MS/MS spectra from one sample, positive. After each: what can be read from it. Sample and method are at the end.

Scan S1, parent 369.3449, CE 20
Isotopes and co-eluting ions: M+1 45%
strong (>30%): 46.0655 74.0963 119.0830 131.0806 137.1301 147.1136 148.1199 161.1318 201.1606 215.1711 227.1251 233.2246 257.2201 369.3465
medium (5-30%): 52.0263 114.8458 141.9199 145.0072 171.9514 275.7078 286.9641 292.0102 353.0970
Ion formula C27H45+; adduct and structure open. This scan alone may not settle the call. tR 20.1 min.

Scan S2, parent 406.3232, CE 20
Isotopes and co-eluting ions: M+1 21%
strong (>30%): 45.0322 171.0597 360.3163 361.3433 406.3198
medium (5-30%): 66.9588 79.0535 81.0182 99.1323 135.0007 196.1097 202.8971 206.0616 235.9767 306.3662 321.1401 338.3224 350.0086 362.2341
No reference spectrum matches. No confident formula. Neutral losses: CH2O2 to 360.3163. Small ions: 45.0322 C2H5O+. tR 20.1 min.

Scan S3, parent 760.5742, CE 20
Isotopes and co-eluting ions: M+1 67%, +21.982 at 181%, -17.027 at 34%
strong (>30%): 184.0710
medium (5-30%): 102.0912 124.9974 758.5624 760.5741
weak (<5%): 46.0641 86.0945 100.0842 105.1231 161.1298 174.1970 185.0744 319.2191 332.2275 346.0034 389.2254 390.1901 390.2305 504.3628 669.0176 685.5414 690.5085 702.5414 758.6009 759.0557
Likely formula C42H82NO8P ([M+H]+, ion C42H83NO8P+). tR 20.1 min.
Peaks:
  m/z 102.0912 C5H12NO+
  m/z 124.9974 C2H6O4P+
  m/z 161.1298 C12H17+
  m/z 184.0710 C5H15NO4P+
  m/z 760.5741 C42H83NO8P+ precursor

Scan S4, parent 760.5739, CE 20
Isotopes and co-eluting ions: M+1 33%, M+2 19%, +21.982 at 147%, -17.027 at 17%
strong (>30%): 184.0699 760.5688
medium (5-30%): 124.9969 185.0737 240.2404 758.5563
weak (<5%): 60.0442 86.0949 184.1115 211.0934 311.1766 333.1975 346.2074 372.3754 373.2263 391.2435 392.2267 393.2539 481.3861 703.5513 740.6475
Ion formula C42H83NO8P+; adduct and structure open. This scan alone may not settle the call. tR 20.1 min.
Peaks:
  m/z 60.0442 C2H6NO+
  m/z 86.0949 C5H12N+

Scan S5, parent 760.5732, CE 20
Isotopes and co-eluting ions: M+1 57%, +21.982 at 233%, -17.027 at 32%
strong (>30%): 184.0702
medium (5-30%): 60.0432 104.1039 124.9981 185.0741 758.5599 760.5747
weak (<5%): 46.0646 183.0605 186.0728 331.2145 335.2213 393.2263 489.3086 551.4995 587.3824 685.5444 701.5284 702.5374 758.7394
Likely formula C42H82NO8P ([M+H]+, ion C42H83NO8P+). Class: Glycerophospholipids. This scan alone may not settle the call. tR 20.1 min.
Peaks:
  m/z 46.0646 C2H8N+
  m/z 60.0432 C2H6NO+
  m/z 124.9981 C2H6O4P+
  m/z 184.0702 C5H15NO4P+
  m/z 551.4995 C35H67O4+
  m/z 760.5747 C42H83NO8P+ precursor

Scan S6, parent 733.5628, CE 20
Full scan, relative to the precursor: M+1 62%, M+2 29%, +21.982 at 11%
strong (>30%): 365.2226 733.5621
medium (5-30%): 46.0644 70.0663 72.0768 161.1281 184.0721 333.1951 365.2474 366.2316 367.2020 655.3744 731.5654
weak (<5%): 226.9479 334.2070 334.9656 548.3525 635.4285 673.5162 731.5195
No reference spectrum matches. No confident formula. Small ions: 70.0663 C4H8N+, 46.0644 C2H8N+. tR 20.1 min.

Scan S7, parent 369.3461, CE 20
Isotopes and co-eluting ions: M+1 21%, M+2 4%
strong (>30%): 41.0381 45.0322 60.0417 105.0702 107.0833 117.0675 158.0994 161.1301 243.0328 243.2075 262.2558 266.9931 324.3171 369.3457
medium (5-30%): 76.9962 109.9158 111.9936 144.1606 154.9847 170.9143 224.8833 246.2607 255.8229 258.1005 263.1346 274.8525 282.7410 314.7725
Ion formula C27H45+; adduct and structure open. This scan alone may not settle the call. tR 20.1 min.

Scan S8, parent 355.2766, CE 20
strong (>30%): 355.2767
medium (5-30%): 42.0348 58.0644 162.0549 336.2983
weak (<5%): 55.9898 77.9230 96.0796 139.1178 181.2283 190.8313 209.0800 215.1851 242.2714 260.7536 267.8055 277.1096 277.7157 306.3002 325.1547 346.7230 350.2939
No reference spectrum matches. No confident formula. Small ions: 58.0644 C3H8N+, 42.0348 C2H4N+. tR 20.1 min.

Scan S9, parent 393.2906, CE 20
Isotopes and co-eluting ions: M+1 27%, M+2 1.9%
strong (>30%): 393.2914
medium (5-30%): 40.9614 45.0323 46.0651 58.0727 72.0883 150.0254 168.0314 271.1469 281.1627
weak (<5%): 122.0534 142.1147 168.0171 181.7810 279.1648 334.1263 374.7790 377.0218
Ion formula probably C22H42NaO4+. This scan alone may not settle the call. tR 20.1 min.

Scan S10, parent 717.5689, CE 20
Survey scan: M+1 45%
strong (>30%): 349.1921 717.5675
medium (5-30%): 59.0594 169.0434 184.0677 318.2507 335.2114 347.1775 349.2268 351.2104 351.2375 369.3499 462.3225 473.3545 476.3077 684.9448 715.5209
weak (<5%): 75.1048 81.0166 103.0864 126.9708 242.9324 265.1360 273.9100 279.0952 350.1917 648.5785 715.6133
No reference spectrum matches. No confident formula. Small ions: 103.0864 C4H11N2O+, 59.0594 C2H7N2+. tR 20.1 min.

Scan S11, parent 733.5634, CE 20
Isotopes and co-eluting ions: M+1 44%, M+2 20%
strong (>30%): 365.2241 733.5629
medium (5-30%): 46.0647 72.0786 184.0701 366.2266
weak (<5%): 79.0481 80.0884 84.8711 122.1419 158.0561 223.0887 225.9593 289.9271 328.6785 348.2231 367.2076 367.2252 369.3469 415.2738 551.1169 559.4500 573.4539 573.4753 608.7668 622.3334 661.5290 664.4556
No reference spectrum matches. No confident formula. Small ions: 72.0786 C4H10N+, 46.0647 C2H8N+. tR 20.1 min.

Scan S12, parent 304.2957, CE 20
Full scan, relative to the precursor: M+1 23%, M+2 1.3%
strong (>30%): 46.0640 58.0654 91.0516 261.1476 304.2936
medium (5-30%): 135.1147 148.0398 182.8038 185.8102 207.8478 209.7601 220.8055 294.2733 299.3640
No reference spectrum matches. No confident formula. Small ions: 58.0654 C3H8N+, 46.0640 C2H8N+. tR 20.1 min.

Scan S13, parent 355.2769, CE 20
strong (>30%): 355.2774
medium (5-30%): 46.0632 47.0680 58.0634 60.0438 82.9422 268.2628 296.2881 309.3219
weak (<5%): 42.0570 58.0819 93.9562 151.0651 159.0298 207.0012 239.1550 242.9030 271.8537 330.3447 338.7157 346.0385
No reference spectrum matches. No confident formula. Small ions: 60.0438 C2H6NO+, 58.0634 C3H8N+, 46.0632 C2H8N+. tR 20.1 min.

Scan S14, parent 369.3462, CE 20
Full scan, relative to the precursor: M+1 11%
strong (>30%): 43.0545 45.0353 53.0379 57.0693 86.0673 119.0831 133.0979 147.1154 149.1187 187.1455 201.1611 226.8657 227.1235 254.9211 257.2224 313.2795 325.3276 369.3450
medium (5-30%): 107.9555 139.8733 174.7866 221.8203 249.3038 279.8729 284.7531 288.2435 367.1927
Ion formula C27H45+; adduct and structure open. This scan alone may not settle the call. tR 20.1 min.
Peaks:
  m/z 43.0545 C3H7+
  m/z 53.0379 C4H5+
  m/z 57.0693 C4H9+
  m/z 119.0831 C9H11+
  m/z 147.1154 C11H15+
  m/z 187.1455 C14H19+
  m/z 201.1611 C15H21+
  m/z 257.2224 C19H29+

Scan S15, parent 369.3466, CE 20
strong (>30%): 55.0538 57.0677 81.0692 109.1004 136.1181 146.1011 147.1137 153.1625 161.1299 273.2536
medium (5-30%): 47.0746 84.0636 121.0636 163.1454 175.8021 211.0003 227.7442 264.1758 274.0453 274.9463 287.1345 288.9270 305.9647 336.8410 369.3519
Ion formula C27H45+; adduct and structure open. This scan alone may not settle the call. The spectrum may be mixed. tR 20.1 min.
Peaks:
  m/z 55.0538 C4H7+
  m/z 57.0677 C4H9+
  m/z 81.0692 C6H9+
  m/z 109.1004 C8H13+
  m/z 153.1625 C11H21+
  m/z 161.1299 C12H17+
  m/z 163.1454 C12H19+
  m/z 273.2536 C20H33+ (C7H12 lost)
  m/z 369.3519 C27H45+ precursor

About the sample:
Organism: Homo sapiens
Instrument: Bruker TIMS tof MS
Extract: untreated raw urine
Material: urine
Run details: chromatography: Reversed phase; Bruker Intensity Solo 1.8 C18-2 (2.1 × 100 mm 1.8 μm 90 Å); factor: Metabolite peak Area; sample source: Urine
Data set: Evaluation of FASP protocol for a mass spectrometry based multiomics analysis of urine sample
